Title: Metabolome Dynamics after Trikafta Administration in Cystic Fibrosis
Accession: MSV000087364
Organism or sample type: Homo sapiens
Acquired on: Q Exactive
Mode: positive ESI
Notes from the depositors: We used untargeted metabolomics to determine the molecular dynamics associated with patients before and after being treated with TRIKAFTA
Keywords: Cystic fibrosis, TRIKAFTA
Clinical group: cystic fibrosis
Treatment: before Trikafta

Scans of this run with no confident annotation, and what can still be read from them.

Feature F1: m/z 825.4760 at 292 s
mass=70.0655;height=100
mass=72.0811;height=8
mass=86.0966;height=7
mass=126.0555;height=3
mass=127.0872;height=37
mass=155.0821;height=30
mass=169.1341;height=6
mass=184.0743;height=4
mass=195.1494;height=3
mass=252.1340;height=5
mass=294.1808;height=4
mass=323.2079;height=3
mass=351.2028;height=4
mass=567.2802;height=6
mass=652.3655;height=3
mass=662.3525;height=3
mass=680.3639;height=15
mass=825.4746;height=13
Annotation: Tentative composition C38H65N8O12+. Class: Polypeptides. Confidence 0.76.
Assigned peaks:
- 70.0655 C4H8N+
- 72.0811 C4H10N+
- 86.0966 C5H12N+
- 127.0872 C6H11N2O+
- 155.0821 C7H11N2O2+
- 169.1341 C9H17N2O+
- 825.4746 C38H65N8O12+ precursor

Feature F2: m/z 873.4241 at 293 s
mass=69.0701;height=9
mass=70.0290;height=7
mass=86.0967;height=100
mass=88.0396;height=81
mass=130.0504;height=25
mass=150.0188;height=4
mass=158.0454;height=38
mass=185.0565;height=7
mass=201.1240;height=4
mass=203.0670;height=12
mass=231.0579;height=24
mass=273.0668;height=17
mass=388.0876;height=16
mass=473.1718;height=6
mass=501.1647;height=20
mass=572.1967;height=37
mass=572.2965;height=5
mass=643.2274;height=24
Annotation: By mass alone: 130.0504 C5H8NO3+, 88.0396 C3H6NO2+, 86.0967 C5H12N+, 70.0290 C3H4NO+, 69.0701 C5H9+. Commonly read as 86.0967 (leucine or isoleucine immonium), though other structures fit.

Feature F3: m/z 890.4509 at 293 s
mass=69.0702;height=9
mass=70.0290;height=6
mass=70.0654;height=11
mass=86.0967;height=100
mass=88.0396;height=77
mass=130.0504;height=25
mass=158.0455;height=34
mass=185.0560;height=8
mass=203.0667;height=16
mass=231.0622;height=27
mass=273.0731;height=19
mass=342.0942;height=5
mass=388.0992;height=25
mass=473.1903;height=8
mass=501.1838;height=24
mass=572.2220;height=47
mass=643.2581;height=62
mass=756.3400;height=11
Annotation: Tentative composition C37H64N9O16+. Confidence 0.69.
Assigned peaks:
- 69.0702 C5H9+
- 70.0290 C3H4NO+
- 70.0654 C4H8N+
- 86.0967 C5H12N+
- 88.0396 C3H6NO2+
- 130.0504 C5H8NO3+
- 158.0455 C6H8NO4+
- 185.0560 C7H9N2O4+
- 203.0667 C7H11N2O5+
- 231.0622 C8H11N2O6+
